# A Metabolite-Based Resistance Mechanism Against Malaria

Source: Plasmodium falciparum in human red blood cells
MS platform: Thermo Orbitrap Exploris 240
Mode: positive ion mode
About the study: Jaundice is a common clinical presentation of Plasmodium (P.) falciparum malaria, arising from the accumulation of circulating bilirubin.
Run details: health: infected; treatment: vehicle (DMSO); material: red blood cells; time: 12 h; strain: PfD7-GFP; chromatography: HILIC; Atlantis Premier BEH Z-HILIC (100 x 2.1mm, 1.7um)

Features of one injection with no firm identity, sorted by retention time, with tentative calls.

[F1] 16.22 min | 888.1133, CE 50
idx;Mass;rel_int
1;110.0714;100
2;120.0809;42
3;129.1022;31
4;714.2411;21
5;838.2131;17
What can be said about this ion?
Small ions: 129.1022 C6H13N2O+, 120.0809 C8H10N+, 110.0714 C5H8N3+. Possible markers: 120.0809 (phenylalanine immonium), 110.0714 (histidine immonium). The spectrum may be mixed.

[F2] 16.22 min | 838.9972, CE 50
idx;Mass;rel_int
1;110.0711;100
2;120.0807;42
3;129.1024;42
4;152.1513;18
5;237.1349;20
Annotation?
Small ions: 129.1024 C6H13N2O+, 120.0807 C8H10N+, 110.0711 C5H8N3+. Possible markers: 120.0807 (phenylalanine immonium), 110.0711 (histidine immonium). The spectrum may be mixed.

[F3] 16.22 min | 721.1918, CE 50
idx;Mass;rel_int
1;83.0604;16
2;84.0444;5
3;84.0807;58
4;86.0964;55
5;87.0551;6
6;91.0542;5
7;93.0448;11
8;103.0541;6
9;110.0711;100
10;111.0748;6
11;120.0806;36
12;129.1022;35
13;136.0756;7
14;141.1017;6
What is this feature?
Small ions: 141.1017 C7H13N2O+, 136.0756 C8H10NO+, 129.1022 C6H13N2O+, 120.0806 C8H10N+, 110.0711 C5H8N3+, 103.0541 C8H7+, 93.0448 C5H5N2+, 91.0542 C7H7+, 87.0551 C3H7N2O+, 86.0964 C5H12N+, 84.0807 C5H10N+, 83.0604 C4H7N2+. Possible markers: 120.0806 (phenylalanine immonium), 110.0711 (histidine immonium), 86.0964 (leucine or isoleucine immonium). The spectrum may be mixed.

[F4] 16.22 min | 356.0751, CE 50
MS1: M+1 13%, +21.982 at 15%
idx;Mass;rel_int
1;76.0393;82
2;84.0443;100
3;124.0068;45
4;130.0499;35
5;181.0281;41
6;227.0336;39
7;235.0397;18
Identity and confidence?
Likely Glutathionesulfonic acid, NC(CCC(=O)NC(CS(=O)(=O)O)C(=O)NCC(=O)O)C(=O)O or a close isomer (C10H17N3O9S, [M+H]+). Likely class: Carboxylic acids and derivatives.
Structure candidates for C10H17N3O9S [M+H]+, most likely first: Glutathionesulfonic acid, NC(CCC(=O)NC(CS(=O)(=O)O)C(=O)NCC(=O)O)C(=O)O (75%) | something else (25%)
Fragment ions: 227.0336 C5H11N2O6S+ | 181.0281 C4H9N2O4S+ | 130.0499 C5H8NO3+ | 124.0068 C2H6NO3S+ | 84.0443 C4H6NO+ | 76.0393 C2H6NO2+

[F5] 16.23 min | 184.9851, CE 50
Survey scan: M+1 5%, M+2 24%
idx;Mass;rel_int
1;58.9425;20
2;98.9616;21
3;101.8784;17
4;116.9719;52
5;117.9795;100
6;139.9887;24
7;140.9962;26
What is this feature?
Likely inorganic or metal-containing ion.

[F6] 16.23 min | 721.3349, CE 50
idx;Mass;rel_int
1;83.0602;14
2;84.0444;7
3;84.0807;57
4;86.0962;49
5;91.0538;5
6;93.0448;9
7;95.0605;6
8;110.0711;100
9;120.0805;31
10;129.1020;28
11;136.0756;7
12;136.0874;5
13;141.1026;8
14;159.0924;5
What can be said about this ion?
Small ions: 136.0756 C8H10NO+, 129.1020 C6H13N2O+, 120.0805 C8H10N+, 110.0711 C5H8N3+, 95.0605 C5H7N2+, 93.0448 C5H5N2+, 91.0538 C7H7+, 86.0962 C5H12N+, 84.0807 C5H10N+, 84.0444 C4H6NO+, 83.0602 C4H7N2+. Possible markers: 120.0805 (phenylalanine immonium), 110.0711 (histidine immonium), 86.0962 (leucine or isoleucine immonium). The spectrum may be mixed.

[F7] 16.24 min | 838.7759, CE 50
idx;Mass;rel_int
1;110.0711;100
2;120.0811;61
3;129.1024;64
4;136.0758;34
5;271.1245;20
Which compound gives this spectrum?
Small ions: 136.0758 C8H10NO+, 129.1024 C6H13N2O+, 120.0811 C8H10N+, 110.0711 C5H8N3+. Possible markers: 136.0758 (tyrosine immonium), 120.0811 (phenylalanine immonium), 110.0711 (histidine immonium). The spectrum may be mixed.

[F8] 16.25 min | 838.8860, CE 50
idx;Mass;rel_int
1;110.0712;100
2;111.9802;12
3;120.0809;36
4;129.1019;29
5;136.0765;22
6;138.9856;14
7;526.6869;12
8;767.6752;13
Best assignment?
Small ions: 129.1019 C6H13N2O+, 120.0809 C8H10N+, 110.0712 C5H8N3+. Possible markers: 120.0809 (phenylalanine immonium), 110.0712 (histidine immonium). The spectrum may be mixed.
